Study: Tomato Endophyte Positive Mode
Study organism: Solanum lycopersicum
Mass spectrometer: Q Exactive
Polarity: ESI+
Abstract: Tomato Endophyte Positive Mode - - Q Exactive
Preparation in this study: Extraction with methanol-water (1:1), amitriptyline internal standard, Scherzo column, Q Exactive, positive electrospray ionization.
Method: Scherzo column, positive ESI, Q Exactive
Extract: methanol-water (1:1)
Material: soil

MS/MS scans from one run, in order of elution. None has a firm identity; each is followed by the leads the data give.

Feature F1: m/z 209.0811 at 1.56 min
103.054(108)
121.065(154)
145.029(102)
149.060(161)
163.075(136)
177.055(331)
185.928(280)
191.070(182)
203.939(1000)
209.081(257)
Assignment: Composition C11H13O4+; not identified further.

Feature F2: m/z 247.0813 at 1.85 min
71.013(255) (C3H3O2+)
73.029(206) (C3H5O2+)
89.024(321) (C3H5O3+)
89.060(186) (C4H9O2+)
117.018(173) (C4H5O4+)
117.055(186) (C5H9O3+)
145.013(152) (C5H5O5+)
173.045(1000) (C7H9O5+)
177.007(161)
247.080(237) (C10H15O7+ (precursor))
Assignment: Likely formula C10H14O7 ([M+H]+, ion C10H15O7+). (p = 0.81).
Chance of each structure for C10H14O7 [M+H]+: diethyl 5-oxo-1,4-dioxane-2,3-dicarboxylate, CCOC(=O)C1OCC(=O)OC1C(=O)OCC 0.13 | other 0.87

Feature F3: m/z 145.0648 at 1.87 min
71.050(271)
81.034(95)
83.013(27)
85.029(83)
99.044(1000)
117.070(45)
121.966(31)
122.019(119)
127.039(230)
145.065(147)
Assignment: Ion formula probably C10H9O+. This spectrum alone may not be enough to confirm it. Much of the strong signal is not assigned to this ion.

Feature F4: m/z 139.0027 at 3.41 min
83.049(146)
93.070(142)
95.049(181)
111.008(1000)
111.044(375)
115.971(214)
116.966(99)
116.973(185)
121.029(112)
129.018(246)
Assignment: Composition C6H3O4+; not identified further. Much of the strong signal is not assigned to this ion.

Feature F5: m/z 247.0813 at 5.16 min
71.013(303) (C3H3O2+)
73.029(187) (C3H5O2+)
89.023(380) (C3H5O3+)
89.060(176) (C4H9O2+)
117.018(145) (C4H5O4+)
117.055(153) (C5H9O3+)
145.013(174) (C5H5O5+)
173.045(1000) (C7H9O5+)
201.040(150) (C8H9O6+)
219.018(156)
Assignment: Likely formula C10H14O7 ([M+H]+, ion C10H15O7+). (p = 0.82).
Chance of each structure for C10H14O7 [M+H]+: diethyl 5-oxo-1,4-dioxane-2,3-dicarboxylate, CCOC(=O)C1OCC(=O)OC1C(=O)OCC 0.13 | other 0.87

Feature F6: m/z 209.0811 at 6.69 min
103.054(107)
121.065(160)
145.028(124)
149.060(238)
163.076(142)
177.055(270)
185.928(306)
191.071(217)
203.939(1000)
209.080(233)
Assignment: Composition C11H13O4+; not identified further.

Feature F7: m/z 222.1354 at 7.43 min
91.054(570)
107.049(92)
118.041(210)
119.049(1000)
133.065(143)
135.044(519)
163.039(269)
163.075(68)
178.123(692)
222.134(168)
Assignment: No confident formula. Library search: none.

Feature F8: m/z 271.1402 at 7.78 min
84.081(55) (C5H10N+)
111.092(146) (C6H11N2+)
112.076(143) (C6H10NO+)
127.087(85) (C6H11N2O+)
169.109(74) (C7H13N4O+)
181.109(45) (C8H13N4O+)
182.116(229) (C8H14N4O+•)
197.103(547) (C8H13N4O2+)
243.109(138) (C9H15N4O4+)
271.140(1000) (C11H19N4O4+ (precursor))
Assignment: Likely formula C11H18N4O4 ([M+H]+, ion C11H19N4O4+). (p = 0.79)

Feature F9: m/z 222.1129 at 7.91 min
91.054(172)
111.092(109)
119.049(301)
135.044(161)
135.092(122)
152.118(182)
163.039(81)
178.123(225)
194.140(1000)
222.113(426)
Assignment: Ion formula probably C12H16NO3+.

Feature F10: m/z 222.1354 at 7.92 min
91.054(167) (C7H7+)
111.092(93) (C6H11N2+)
119.049(279)
135.044(147)
135.092(121) (C8H11N2+)
152.118(189) (C8H14N3+)
163.039(74)
178.123(199)
194.140(1000) (C9H16N5+)
222.135(311) (C10H16N5O+ (precursor))
Assignment: Ion formula probably C10H16N5O+. Another ion of the same compound would help confirm this. (p = 0.89)

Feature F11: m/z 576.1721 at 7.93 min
71.050(73) (C4H7O+)
85.029(105) (C4H5O2+)
86.060(241) (C4H8NO+)
299.055(211) (C16H11O6+)
314.066(1000) (C16H12NO6+)
327.049(95) (C17H11O7+)
329.066(198) (C17H13O7+)
345.063(63) (C17H13O8+)
368.077(222) (C19H14NO7+)
430.114(285) (C21H20NO9+)
Assignment: Ion formula probably C27H30NO13+. Another ion of the same compound would help confirm this. (p = 0.58)

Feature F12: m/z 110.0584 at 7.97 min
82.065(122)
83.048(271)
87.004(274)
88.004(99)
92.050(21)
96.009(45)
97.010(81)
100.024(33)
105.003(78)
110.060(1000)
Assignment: Precursor loses HCN to 83.048. Fragments with one fitting formula: 92.050 C6H6N+, 82.065 C5H8N+. No confident formula. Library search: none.

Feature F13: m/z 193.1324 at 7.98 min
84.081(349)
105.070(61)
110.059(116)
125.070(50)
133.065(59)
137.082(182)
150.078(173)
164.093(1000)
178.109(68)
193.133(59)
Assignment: Fragments with one fitting formula: 105.070 C8H9+, 84.081 C5H10N+. Possible markers: 84.081 (lysine or pipecolate immonium). No confident formula. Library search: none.

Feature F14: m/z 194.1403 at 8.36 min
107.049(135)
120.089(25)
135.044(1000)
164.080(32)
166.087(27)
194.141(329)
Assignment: Ion formula probably C9H16N5+. This spectrum alone may not be enough to confirm it.

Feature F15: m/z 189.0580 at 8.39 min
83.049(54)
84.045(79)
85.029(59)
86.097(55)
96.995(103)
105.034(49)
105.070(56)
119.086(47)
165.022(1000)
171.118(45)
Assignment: Fragments with one fitting formula: 85.029 C4H5O2+, 83.049 C5H7O+. No confident formula. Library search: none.

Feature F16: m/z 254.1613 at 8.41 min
84.081(49) (C5H10N+)
135.092(66) (C8H11N2+)
152.118(57) (C8H14N3+)
162.078(40)
192.125(43) (C9H14N5+)
194.140(291) (C9H16N5+)
204.125(107) (C10H14N5+)
205.132(86)
222.135(1000) (C10H16N5O+)
254.163(55) (C11H20N5O2+ (precursor))
Assignment: Ion formula probably C11H20N5O2+. (p = 0.51)

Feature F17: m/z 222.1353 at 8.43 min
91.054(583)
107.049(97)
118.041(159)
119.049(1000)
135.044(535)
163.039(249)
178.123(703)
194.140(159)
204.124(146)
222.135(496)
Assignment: Precursor loses H2O to 204.124, CO to 194.140. No confident formula. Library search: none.

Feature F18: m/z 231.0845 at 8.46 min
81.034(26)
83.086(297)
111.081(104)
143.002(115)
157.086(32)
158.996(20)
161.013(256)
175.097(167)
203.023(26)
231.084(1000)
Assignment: Fragments with one fitting formula: 81.034 C5H5O+. No confident formula. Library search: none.

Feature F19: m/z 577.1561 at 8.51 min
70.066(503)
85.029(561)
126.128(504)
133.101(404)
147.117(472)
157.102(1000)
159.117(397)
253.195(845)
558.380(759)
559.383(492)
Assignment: Fragments with one fitting formula: 159.117 C12H15+, 157.102 C12H13+, 147.117 C11H15+, 133.101 C10H13+, 126.128 C8H16N+, 85.029 C4H5O2+, 70.066 C4H8N+. Possible markers: 70.066 (proline immonium). No confident formula. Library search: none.

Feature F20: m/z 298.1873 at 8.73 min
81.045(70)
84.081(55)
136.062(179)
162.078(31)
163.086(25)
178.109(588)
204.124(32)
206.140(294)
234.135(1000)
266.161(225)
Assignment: Precursor loses CH4O to 266.161. Formula candidates: C13H24N5O3+ (score 0.58, explains 95%). If right, neutral C13H23N5O3, [M+H]+. Assuming C13H24N5O3+: peaks explained: 266.161 C12H20N5O2+, 234.135 C11H16N5O+, 206.140 C10H16N5+, 178.109 C8H12N5+, 136.062 C5H6N5+, 84.081 C5H10N+, 81.045 C4H5N2+. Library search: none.

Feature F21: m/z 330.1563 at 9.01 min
105.034(115) (C7H5O+)
180.088(39)
208.120(1000) (C9H14N5O+)
313.153(173) (C16H19N5O2+•)
330.156(96) (C16H20N5O3+ (precursor))
Assignment: Ion formula probably C16H20N5O3+. (p = 0.69)

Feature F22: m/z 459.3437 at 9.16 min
81.070(107) (C6H9+)
83.086(87) (C6H11+)
95.086(107) (C7H11+)
146.081(388) (C6H12NO3+)
228.233(165) (C14H30NO+)
252.233(278) (C16H30NO+)
278.248(341) (C18H32NO+)
296.258(485) (C18H34NO2+)
314.269(1000) (C18H36NO3+)
333.243(81) (C21H33O3+)
Assignment: Ion formula probably C24H47N2O6+. (p = 0.85)

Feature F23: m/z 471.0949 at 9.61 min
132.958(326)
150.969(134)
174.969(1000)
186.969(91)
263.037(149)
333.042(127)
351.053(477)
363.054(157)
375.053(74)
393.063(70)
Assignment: Formula candidates: C20H23O11S+ (score 0.86, explains 94%). If right, neutral C20H22O11S, [M+H]+. Assuming C20H23O11S+: assigned ions: 393.063 C18H17O8S+, 375.053 C18H15O7S+, 363.054 C17H15O7S+, 351.053 C16H15O7S+, 263.037 C13H11O4S+, 174.969 C5H3O5S+, 150.969 C3H3O5S+, 132.958 C3HO4S+. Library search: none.

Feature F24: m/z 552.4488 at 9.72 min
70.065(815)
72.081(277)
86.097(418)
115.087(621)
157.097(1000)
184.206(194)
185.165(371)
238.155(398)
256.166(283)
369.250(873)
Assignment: Fragments with one fitting formula: 115.087 C5H11N2O+, 86.097 C5H12N+, 72.081 C4H10N+, 70.065 C4H8N+. Possible markers: 86.097 (leucine or isoleucine immonium), 70.065 (proline immonium). Formula candidates: C30H58N5O4+ (score 0.20, explains 97%). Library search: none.

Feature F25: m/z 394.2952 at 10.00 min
81.070(52) (C6H9+)
93.070(32)
95.086(47) (C7H11+)
96.044(1000) (C5H6NO+)
107.086(34)
134.096(29)
150.053(36)
164.043(29)
249.066(29)
394.296(806) (C23H40NO4+ (precursor))
Assignment: Ion formula probably C23H40NO4+. Another ion of the same compound would help confirm this. (p = 0.72)

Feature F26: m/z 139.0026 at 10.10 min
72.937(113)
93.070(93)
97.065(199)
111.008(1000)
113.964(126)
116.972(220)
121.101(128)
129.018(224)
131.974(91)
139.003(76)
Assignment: Composition C6H3O4+; not identified further.

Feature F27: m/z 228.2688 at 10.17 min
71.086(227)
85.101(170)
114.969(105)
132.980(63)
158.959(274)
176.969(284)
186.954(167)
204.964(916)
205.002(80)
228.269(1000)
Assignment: Ion formula probably C15H34N+. Much of the strong signal is not assigned to this ion.

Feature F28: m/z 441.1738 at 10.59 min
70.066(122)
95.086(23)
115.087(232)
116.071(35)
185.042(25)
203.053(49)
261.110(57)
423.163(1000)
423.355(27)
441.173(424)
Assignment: Precursor loses H2O to 423.163. Fragments with one fitting formula: 115.087 C5H11N2O+, 70.066 C4H8N+. Formula candidates: C17H25N6O8+ (score 0.21, explains 92%). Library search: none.

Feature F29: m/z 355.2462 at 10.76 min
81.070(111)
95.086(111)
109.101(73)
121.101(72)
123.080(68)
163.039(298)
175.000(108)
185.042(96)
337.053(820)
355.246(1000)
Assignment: Fragments with one fitting formula: 121.101 C9H13+, 109.101 C8H13+, 95.086 C7H11+, 81.070 C6H9+. No confident formula. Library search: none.

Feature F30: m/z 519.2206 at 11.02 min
81.070(40) (C6H9+)
95.049(18) (C6H7O+)
95.086(35) (C7H11+)
97.065(19) (C6H9O+)
107.086(19) (C8H11+)
299.054(21) (C14H12NaO6+)
345.204(143) (C19H30NaO4+)
393.262(35)
475.230(231) (C24H36NaO8+)
519.219(1000) (C25H36NaO10+ (precursor))
Assignment: Ion formula probably C25H36NaO10+. (p = 0.67)

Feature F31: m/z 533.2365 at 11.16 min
81.070(33) (C6H9+)
95.086(13) (C7H11+)
119.086(12) (C9H11+)
121.101(11) (C9H13+)
123.042(12) (C5H8NaO2+)
301.156(11)
307.152(41) (C15H24NaO5+)
359.220(105)
377.231(153)
533.236(1000) (C26H38NaO10+ (precursor))
Assignment: Likely formula C26H38O10 ([M+Na]+, ion C26H38NaO10+). (p = 0.74)

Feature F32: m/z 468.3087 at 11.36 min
81.070(49) (C6H9+)
95.086(44) (C7H11+)
109.101(38) (C8H13+)
161.132(53) (C12H17+)
184.074(83) (C5H15NO4P+)
273.222(67) (C19H29O+)
299.073(287)
421.184(155)
423.287(396) (C21H44O6P+)
468.310(1000) (C22H47NO7P+ (precursor))
Assignment: Ion formula probably C22H47NO7P+. Class: Glycerophospholipids. This scan alone may not settle the call. (p = 0.88)

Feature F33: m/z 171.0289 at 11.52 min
72.045(110)
83.086(46)
89.071(121)
111.008(43) (C5H3O3+)
111.081(34)
125.023(597) (C6H5O3+)
125.107(55)
128.144(42)
139.003(66)
171.029(1000) (C7H7O5+ (precursor))
Assignment: Likely formula C7H6O5 ([M+H]+, ion C7H7O5+). (p = 0.79)

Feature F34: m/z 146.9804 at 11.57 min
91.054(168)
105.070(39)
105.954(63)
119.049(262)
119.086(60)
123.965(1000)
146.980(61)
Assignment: No confident formula. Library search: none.
